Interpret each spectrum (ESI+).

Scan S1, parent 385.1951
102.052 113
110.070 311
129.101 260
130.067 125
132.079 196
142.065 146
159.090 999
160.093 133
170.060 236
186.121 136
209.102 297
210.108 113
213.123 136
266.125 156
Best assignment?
Low-mass fragments fit 142.065 C10H8N+. Retention 166 s.

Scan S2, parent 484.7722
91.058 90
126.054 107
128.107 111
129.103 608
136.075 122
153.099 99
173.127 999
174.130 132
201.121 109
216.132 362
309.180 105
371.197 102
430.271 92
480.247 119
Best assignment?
Not annotated. Retention 176 s.

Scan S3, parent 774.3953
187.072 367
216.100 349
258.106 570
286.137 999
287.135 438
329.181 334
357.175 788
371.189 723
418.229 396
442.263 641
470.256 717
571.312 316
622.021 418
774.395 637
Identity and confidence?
Mass differences fit C8H13NO5 to 571.312. Retention 180 s.

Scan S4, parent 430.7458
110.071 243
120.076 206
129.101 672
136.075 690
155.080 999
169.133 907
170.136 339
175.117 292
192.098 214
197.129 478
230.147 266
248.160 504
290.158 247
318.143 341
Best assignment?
No confident match or formula. Retention 182 s.

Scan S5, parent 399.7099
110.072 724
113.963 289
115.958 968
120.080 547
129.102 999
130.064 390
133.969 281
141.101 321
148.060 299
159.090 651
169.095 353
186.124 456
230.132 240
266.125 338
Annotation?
Unassigned. Retention 186 s.

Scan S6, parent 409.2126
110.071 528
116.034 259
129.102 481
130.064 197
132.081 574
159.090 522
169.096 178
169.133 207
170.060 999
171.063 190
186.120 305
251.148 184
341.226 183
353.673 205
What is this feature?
Low-mass fragments fit 132.081 C9H10N+, 116.034 C4H6NO3+. Retention 188 s.

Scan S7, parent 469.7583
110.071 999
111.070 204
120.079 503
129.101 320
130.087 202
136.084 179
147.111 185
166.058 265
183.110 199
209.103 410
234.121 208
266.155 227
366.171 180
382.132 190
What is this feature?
Low-mass fragments fit 147.111 C6H15N2O2+, 130.087 C6H12NO2+. Retention 200 s.

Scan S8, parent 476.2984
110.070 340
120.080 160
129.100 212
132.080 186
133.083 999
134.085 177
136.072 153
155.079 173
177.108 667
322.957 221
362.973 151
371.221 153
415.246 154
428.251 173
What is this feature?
Low-mass fragments fit 132.080 C9H10N+. Retention 210 s.

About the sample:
Organism: Homo sapiens
Instrument: maXis
Material: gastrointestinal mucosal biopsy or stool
Method: aqueous extract, maXis
Data set: Human dataset
Accession: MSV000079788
